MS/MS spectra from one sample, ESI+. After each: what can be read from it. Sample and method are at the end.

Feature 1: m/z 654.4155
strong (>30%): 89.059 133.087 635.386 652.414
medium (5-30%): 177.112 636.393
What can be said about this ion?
Small ions: 133.087 C6H13O3+, 89.059 C4H9O2+. Often a marker: 133.087 (polyethylene glycol unit), 89.059 (polyethylene glycol unit); isomers are possible. Eluted at 184 s.

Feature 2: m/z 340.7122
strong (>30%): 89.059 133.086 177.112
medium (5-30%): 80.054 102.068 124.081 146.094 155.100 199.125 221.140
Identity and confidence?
Small ions: 133.086 C6H13O3+, 89.059 C4H9O2+. Often a marker: 133.086 (polyethylene glycol unit), 89.059 (polyethylene glycol unit); isomers are possible. Eluted at 185 s.

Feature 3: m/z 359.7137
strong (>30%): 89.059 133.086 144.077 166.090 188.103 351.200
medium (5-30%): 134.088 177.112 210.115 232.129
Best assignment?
Small ions: 133.086 C6H13O3+, 89.059 C4H9O2+. Often a marker: 133.086 (polyethylene glycol unit), 89.059 (polyethylene glycol unit); isomers are possible. Eluted at 185 s.

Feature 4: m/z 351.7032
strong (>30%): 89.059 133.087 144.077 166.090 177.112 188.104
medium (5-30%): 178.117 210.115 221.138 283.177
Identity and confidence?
Small ions: 133.087 C6H13O3+, 89.059 C4H9O2+. Often a marker: 133.087 (polyethylene glycol unit), 89.059 (polyethylene glycol unit); isomers are possible. Eluted at 186 s.

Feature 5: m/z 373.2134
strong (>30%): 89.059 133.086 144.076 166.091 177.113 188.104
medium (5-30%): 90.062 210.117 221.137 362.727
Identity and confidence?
Likely magnesium adduct ion: MgC11H33N4O8+. (p = 0.58). Eluted at 188 s.

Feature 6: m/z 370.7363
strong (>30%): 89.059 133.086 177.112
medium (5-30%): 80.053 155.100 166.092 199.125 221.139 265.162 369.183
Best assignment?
Small ions: 133.086 C6H13O3+, 89.059 C4H9O2+. Often a marker: 133.086 (polyethylene glycol unit), 89.059 (polyethylene glycol unit); isomers are possible. Eluted at 188 s.

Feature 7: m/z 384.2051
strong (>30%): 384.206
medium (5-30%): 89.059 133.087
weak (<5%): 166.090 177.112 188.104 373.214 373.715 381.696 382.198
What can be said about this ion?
Small ions: 133.087 C6H13O3+, 89.059 C4H9O2+. Often a marker: 133.087 (polyethylene glycol unit), 89.059 (polyethylene glycol unit); isomers are possible. Eluted at 189 s.

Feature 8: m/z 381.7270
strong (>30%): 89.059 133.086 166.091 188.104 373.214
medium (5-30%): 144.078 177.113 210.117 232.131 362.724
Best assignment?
Small ions: 133.086 C6H13O3+, 89.059 C4H9O2+. Often a marker: 133.086 (polyethylene glycol unit), 89.059 (polyethylene glycol unit); isomers are possible. Eluted at 189 s.

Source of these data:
Source: Homo sapiens
MS platform: maXis
Study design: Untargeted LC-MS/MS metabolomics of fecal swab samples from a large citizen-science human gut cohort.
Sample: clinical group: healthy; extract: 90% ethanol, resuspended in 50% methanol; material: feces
Title: AmericanGut3K dataset
Keywords: Fecal
